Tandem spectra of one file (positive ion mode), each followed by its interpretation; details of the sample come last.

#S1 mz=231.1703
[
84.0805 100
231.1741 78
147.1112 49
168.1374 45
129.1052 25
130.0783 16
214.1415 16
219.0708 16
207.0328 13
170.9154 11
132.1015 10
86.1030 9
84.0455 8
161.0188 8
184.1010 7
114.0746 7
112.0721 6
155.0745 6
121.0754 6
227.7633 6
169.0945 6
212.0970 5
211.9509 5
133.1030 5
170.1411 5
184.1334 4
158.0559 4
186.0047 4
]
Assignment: Fragments with one fitting formula: 147.1112 C6H15N2O2+, 84.0805 C5H10N+. Formula candidates: C11H23N2O3+ 0.81. Top candidate: [M+H]+ of C11H22N2O3. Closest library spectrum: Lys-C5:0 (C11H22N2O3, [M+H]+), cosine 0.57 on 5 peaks; too weak to name it. Retention time: 0.6 min.

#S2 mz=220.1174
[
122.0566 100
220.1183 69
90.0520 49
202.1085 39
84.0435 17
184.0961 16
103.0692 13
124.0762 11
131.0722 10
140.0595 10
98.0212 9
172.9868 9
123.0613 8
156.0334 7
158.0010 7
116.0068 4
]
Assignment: Mass differences fit 2 H2O to 184.0961. [M+H]+ of C9H17NO5; best candidate, uncertain: pantothenic acid, CC(C)(CO)C(O)C(=O)NCCC(=O)O. This scan alone may not settle the call. Retention time: 0.6 min.
Chance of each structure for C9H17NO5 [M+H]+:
  pantothenic acid, CC(C)(CO)C(O)C(=O)NCCC(=O)O: 0.52
  something else: 0.48

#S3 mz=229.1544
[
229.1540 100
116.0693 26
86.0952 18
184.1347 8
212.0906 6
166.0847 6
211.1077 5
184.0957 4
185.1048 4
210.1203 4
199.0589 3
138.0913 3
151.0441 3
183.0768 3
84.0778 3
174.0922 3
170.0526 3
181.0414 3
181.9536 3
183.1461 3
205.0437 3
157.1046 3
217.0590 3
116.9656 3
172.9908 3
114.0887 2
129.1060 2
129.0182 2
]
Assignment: Mass differences fit C2H7N to 184.0957, C3H9NO2 to 138.0913. Ion C11H21N2O3+, likely [M+H]+ of C11H20N2O3; structure open. Class: Carboxylic acids and derivatives. Retention time: 0.8 min.

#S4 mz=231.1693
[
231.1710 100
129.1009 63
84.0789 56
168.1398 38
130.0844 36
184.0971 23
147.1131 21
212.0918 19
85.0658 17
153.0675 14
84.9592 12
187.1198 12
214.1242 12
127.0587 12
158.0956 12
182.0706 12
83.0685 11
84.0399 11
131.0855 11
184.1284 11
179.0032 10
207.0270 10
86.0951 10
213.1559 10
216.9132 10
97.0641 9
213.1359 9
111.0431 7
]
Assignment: Ion C11H23N2O3+, likely [M+H]+ of C11H22N2O3; structure open. Retention time: 0.7 min.

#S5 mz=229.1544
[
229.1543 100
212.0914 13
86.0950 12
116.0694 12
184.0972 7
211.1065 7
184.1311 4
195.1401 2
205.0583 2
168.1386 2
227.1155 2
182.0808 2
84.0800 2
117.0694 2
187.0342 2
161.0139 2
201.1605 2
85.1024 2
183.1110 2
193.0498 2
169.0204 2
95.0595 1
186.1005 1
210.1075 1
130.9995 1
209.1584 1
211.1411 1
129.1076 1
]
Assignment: Mass differences fit C2H7N to 184.0972. Tentative composition C11H21N2O3+. Retention time: 0.8 min.

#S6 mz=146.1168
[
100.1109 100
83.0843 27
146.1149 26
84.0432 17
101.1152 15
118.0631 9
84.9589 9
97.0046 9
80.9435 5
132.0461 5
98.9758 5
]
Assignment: Mass differences fit CH2O2 to 100.1109. Ion formula C7H16NO2+; adduct and structure open. Class: Carboxylic acids and derivatives. This scan alone may not settle the call. Retention time: 0.6 min.

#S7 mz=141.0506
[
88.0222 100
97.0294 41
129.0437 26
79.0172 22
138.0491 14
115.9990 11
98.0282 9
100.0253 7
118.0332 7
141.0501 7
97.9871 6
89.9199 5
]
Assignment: Not annotated. Retention time: 0.7 min.

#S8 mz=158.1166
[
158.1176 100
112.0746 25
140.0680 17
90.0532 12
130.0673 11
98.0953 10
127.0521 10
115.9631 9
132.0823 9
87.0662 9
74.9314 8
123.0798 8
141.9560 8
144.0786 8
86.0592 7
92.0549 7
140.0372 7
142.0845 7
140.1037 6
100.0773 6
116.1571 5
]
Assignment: Mass differences fit H2O + NH3 to 123.0798, C2H6O to 112.0746, C2H4O2 to 98.0953, C5H8 to 90.0532. Tentative composition C8H16NO2+. This scan alone may not settle the call. Retention time: 0.8 min.

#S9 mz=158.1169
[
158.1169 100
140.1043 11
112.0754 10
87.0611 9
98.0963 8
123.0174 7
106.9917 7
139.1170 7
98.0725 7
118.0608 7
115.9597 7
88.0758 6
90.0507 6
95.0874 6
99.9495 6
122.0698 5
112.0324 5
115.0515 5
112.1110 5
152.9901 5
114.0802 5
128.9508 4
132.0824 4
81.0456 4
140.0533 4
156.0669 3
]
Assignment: Mass differences fit CH2O2 to 112.1110, C2H6O to 112.0754, C2H4O2 to 98.0963. Tentative composition C8H16NO2+. Retention time: 0.8 min.

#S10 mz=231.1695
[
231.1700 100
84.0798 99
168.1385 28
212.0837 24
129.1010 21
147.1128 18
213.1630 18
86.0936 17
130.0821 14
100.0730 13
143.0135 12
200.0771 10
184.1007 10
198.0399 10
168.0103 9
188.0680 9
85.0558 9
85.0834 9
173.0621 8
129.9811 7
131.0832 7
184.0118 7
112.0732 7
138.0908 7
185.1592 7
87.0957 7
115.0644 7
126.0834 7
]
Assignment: Ion C11H23N2O3+, likely [M+H]+ of C11H22N2O3; structure open. Class: Carboxylic acids and derivatives. Retention time: 0.7 min.
Chance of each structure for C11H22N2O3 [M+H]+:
  Lys-C5:0, CCCCC(=O)NC(CCCCN)C(=O)O (in silico): 0.11
  6-amino-2-(2-methylbutanoylamino)hexanoic acid, CCC(C)C(=O)NC(CCCCN)C(=O)O: 0.10
  6-amino-2-(3-methylbutanoylamino)hexanoic acid, CC(C)CC(=O)NC(CCCCN)C(=O)O: 0.08
  something else: 0.71

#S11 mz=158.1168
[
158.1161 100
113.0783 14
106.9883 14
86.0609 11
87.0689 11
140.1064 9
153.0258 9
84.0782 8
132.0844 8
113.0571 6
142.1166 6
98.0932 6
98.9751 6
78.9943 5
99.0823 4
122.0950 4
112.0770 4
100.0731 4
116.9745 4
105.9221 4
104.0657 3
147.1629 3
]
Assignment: Mass differences fit H2O to 140.1064, 2 H2O to 122.0950. Tentative composition C8H16NO2+. Retention time: 0.8 min.

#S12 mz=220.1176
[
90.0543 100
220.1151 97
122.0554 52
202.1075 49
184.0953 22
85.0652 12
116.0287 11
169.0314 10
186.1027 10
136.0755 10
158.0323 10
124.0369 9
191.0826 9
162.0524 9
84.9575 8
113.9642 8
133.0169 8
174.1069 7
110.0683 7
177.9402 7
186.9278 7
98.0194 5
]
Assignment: Mass differences fit H2O to 202.1075, 2 H2O to 184.0953. Fragments with one fitting formula: 90.0543 C3H8NO2+, 85.0652 C5H9O+. Retention time: 0.6 min.

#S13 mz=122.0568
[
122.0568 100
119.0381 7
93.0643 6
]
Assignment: Tentative composition C5H9NNaO+. May be an in-source fragment. Retention time: 0.6 min.

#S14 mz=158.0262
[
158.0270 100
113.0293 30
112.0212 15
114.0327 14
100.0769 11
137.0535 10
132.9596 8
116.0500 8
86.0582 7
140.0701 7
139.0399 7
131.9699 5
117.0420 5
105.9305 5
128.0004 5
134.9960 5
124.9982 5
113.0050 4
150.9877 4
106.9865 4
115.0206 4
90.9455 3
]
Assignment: Mass differences fit HNCO to 115.0206, CH3NO to 113.0050, CH2O2 to 112.0212. Tentative composition C6H8NO2S+. This scan alone may not settle the call. Retention time: 0.6 min.

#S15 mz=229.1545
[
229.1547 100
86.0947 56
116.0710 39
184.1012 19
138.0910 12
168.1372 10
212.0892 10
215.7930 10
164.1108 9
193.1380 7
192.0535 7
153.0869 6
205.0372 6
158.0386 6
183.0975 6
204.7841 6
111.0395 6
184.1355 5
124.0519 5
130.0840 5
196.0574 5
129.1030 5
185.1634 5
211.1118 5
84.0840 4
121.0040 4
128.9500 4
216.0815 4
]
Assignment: Mass differences fit C3H9NO2 to 138.0910. Ion formula C11H21N2O3+; adduct and structure open. Retention time: 0.7 min.

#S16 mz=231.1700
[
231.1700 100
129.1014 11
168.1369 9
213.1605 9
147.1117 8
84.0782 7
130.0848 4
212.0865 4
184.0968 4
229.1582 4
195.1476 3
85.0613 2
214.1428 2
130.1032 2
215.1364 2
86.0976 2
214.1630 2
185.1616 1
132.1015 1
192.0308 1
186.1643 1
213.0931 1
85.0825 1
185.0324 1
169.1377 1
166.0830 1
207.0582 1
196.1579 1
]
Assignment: Mass differences fit NH3 to 214.1428, 2 H2O to 195.1476. Ion C11H23N2O3+, likely [M+H]+ of C11H22N2O3; structure open. Class: Carboxylic acids and derivatives. Retention time: 0.6 min.
Chance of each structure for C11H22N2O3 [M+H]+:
  2-amino-6-(pentanoylamino)hexanoic acid, CCCCC(=O)NCCCCC(N)C(=O)O (in silico): 0.09
  6-amino-2-(3-methylbutanoylamino)hexanoic acid, CC(C)CC(=O)NC(CCCCN)C(=O)O: 0.07
  Lys-C5:0, CCCCC(=O)NC(CCCCN)C(=O)O (in silico): 0.03
  something else: 0.81

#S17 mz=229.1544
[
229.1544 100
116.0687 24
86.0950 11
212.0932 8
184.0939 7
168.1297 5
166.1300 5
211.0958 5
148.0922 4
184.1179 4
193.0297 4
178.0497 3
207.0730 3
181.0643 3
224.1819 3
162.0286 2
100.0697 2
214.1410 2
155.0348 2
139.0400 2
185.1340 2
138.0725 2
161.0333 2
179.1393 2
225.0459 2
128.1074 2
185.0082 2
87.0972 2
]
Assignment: Ion C11H21N2O3+, likely [M+H]+ of C11H20N2O3; structure open. Retention time: 0.7 min.

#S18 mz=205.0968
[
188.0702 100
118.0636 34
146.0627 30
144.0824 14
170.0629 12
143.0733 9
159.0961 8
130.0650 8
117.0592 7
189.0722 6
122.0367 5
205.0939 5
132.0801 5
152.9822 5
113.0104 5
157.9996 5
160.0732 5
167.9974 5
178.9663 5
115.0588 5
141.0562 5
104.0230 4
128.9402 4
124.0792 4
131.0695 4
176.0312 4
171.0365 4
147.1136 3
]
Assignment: Mass differences fit NH3 to 188.0702. [M+H]+ of C11H12N2O2, probably Tryptophan, NC(Cc1c[nH]c2ccccc12)C(=O)O. Class: Indoles and derivatives. This scan alone may not settle the call. Retention time: 0.8 min.
Chance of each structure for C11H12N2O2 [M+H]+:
  Tryptophan, NC(Cc1c[nH]c2ccccc12)C(=O)O: 0.81
  something else: 0.19

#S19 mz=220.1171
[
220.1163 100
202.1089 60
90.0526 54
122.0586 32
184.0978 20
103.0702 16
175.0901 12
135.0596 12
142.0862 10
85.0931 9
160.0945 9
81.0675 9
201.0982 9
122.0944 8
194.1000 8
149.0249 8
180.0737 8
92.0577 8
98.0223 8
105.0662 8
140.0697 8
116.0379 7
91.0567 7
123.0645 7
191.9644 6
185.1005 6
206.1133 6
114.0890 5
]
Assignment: Mass differences fit C2H4O2 to 160.0945. Ion formula C9H18NO5+; adduct and structure open. Retention time: 0.6 min.

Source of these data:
Organism or sample type: Homo sapiens
Mass spectrometer: maXis
Extract: methanol-water (1:1)
Clinical group: healthy
Material: feces
Method: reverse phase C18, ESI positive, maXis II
Project: twin study
Tags: fecal, NAFLD, twins
Accession: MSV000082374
